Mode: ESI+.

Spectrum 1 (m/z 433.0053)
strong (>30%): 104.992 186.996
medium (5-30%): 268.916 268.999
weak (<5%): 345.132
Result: Likely salt cluster ion: C10H15O10Na6+. (p = 0.87). Retention 165 s.

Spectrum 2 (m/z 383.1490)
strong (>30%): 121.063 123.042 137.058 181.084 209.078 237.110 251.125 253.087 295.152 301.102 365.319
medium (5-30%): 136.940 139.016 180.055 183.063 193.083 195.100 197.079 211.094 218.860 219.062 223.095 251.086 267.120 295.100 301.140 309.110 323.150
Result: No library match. Formula: undetermined. Retention 169 s.

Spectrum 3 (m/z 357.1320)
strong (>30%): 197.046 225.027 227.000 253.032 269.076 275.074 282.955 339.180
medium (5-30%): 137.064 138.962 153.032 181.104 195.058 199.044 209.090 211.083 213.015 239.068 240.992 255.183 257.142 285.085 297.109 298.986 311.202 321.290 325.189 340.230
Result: Best ion formula, uncertain: C12H25N2O8S+. A better scan would help confirm this. Some main peaks are unassigned, so the spectrum may be mixed. Retention 171 s.

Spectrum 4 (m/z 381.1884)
strong (>30%): 381.190 [C18H30NaO7+ precursor]
medium (5-30%): 123.042 [C5H8NaO2+] 209.079 [C9H14NaO4+ loss of C9H16O3] 267.121 [C12H20NaO5+ loss of C6H10O2]
weak (<5%): 121.062 [C6H10NaO+] 137.058 [C6H10NaO2+] 163.074 [C8H12NaO2+] 165.053 [C7H10NaO3+] 179.105 [C9H16NaO2+] 181.084 [C8H14NaO3+] 193.084 [C9H14NaO3+ loss of C9H16O4] 193.121 [C10H18NaO2+ loss of C8H12O5] 195.100 [C9H16NaO3+ loss of C9H14O4] 207.100 [C10H16NaO3+ loss of C8H14O4] 223.095 [C10H16NaO4+ loss of C8H14O3] 237.111 [C11H18NaO4+ loss of C7H12O3] 249.110 [C12H18NaO4+ loss of C6H12O3] 251.089 [C11H16NaO5+ loss of C7H14O2] 251.126 [C12H20NaO4+ loss of C6H10O3] 267.077 281.136 [C13H22NaO5+ loss of C5H8O2] 293.137 [C14H22NaO5+ loss of C4H8O2] 293.173 [C15H26NaO4+ loss of C3H4O3] 307.153 [C15H24NaO5+ loss of C3H6O2] 321.132 [C15H22NaO6+ loss of C3H8O] 321.168 [C16H26NaO5+ loss of C2H4O2] 323.147 [C15H24NaO6+ loss of C3H6O] 363.180
Result: Ion C18H30NaO7+, likely [M+Na]+ of C18H30O7; structure open. (p = 0.86). Retention 171 s.

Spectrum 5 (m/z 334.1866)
strong (>30%): 97.065 [C6H9O+] 99.044 [C5H7O2+] 101.060 [C5H9O2+] 113.060 [C6H9O2+] 115.075 [C6H11O2+] 131.070 [C6H11O3+] 169.086 [C9H13O3+ loss of C6H15NO4]
medium (5-30%): 109.065 [C7H9O+] 111.081 [C7H11O+] 123.080 [C8H11O+] 144.968 148.001 203.146 215.127 [C11H19O4+ loss of C4H9NO3] 234.886 293.219 309.149 316.196
Result: Ion C15H28NO7+, likely [M+NH4]+ of C15H24O7; structure open. A better scan would help confirm this. (p = 0.75). Retention 174 s.

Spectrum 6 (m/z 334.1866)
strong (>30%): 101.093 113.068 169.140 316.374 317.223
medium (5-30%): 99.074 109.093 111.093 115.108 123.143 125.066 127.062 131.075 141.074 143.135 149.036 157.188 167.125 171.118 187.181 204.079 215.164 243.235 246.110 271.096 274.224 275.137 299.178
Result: The ion is C15H28NO7+. A better scan would help confirm this. Some main peaks are unassigned, so the spectrum may be mixed. Retention 175 s.

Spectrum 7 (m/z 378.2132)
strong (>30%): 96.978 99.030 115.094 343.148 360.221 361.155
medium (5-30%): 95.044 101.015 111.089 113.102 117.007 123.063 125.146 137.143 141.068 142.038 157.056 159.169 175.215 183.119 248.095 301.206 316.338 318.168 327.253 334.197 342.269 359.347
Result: Best ion formula, uncertain: C17H32NO8+. A better scan would help confirm this. Some main peaks are unassigned, so the spectrum may be mixed. Retention 175 s.

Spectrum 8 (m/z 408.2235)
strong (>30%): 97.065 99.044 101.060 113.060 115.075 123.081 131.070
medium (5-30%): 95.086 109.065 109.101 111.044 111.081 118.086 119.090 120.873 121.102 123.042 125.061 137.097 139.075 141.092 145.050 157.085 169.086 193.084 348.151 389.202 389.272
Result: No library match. Tentative formulas, best first: C18H34NO9+ 0.82. Assuming C18H34NO9+: fragment formulas: 169.086 C9H13O3+, 157.085 C8H13O3+, 145.050 C6H9O4+, 141.092 C8H13O2+, 139.075 C8H11O2+, 137.097 C9H13O+, 131.070 C6H11O3+, 125.061 C7H9O2+, 123.081 C8H11O+, 121.102 C9H13+, 115.075 C6H11O2+, 113.060 C6H9O2+, 111.081 C7H11O+, 111.044 C6H7O2+, 109.101 C8H13+, 109.065 C7H9O+, 101.060 C5H9O2+, 99.044 C5H7O2+, 97.065 C6H9O+, 95.086 C7H11+. Retention 180 s.

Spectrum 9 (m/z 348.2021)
strong (>30%): 97.065 [C6H9O+] 99.044 [C5H7O2+] 101.060 [C5H9O2+] 109.065 [C7H9O+] 111.044 [C6H7O2+] 113.060 [C6H9O2+] 115.075 [C6H11O2+] 123.081 [C8H11O+] 125.060 [C7H9O2+] 127.076 [C7H11O2+] 169.086 [C9H13O3+ loss of C7H17NO4] 225.112 229.144 [C12H21O4+ loss of C4H9NO3]
medium (5-30%): 111.081 [C7H11O+] 137.097 [C9H13O+] 141.090 [C8H13O2+] 145.050 [C6H9O4+] 157.086 [C8H13O3+ loss of C8H17NO4] 165.092 [C10H13O2+ loss of C6H17NO5] 167.070 [C9H11O3+ loss of C7H19NO4] 183.103 185.080 243.124 292.010 313.135 316.138 330.169 [C16H26O7+•] 330.208
Result: Ion C16H30NO7+, likely [M+NH4]+ of C16H26O7; structure open. (p = 0.78). Retention 182 s.

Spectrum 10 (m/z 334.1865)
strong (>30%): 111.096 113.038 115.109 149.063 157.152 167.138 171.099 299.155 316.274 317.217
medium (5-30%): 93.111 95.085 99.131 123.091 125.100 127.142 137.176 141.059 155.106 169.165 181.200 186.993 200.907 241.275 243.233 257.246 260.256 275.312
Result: The ion is C15H28NO7+. A better scan would help confirm this. Some main peaks are unassigned, so the spectrum may be mixed. Retention 185 s.

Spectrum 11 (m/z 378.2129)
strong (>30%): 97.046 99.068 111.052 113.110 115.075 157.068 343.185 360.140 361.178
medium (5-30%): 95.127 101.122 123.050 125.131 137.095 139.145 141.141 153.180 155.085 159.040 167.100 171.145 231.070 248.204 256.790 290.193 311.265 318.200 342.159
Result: Best ion formula, uncertain: C17H32NO8+. A better scan would help confirm this. Some main peaks are unassigned, so the spectrum may be mixed. Retention 185 s.

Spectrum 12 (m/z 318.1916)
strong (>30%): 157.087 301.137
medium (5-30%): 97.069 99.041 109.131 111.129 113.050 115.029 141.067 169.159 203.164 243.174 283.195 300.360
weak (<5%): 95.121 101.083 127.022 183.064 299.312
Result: The ion is C15H28NO6+. A better scan would help confirm this. Some main peaks are unassigned, so the spectrum may be mixed. Retention 186 s.

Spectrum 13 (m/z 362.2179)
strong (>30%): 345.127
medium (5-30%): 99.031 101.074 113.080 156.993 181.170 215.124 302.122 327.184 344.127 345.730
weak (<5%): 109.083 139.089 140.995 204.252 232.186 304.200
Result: The ion is C17H32NO7+. A better scan would help confirm this. Some main peaks are unassigned, so the spectrum may be mixed. Retention 186 s.

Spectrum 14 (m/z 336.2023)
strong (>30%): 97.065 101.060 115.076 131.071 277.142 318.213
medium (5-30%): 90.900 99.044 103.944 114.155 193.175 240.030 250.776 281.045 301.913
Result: The ion is C15H30NO7+. Another ion of the same compound would help confirm this. Retention 188 s.

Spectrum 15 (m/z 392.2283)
strong (>30%): 97.065 [C6H9O+] 99.044 [C5H7O2+] 101.060 [C5H9O2+] 113.060 [C6H9O2+] 115.076 [C6H11O2+] 131.071 [C6H11O3+] 141.092 [C8H13O2+] 149.024 [C8H5O3+] 157.086 [C8H13O3+]
medium (5-30%): 101.066 109.065 [C7H9O+] 111.035 123.081 [C8H11O+] 123.116 [C9H15+] 126.098 127.075 [C7H11O2+] 139.075 [C8H11O2+] 141.054 142.099 147.072 161.152 169.087 [C9H13O3+] 261.008 270.891 292.218
Result: Best ion formula, uncertain: C18H34NO8+. (p = 0.64). Retention 188 s.

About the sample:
Organism: Homo sapiens
Acquired on: LTQ Velos ETD
Sample: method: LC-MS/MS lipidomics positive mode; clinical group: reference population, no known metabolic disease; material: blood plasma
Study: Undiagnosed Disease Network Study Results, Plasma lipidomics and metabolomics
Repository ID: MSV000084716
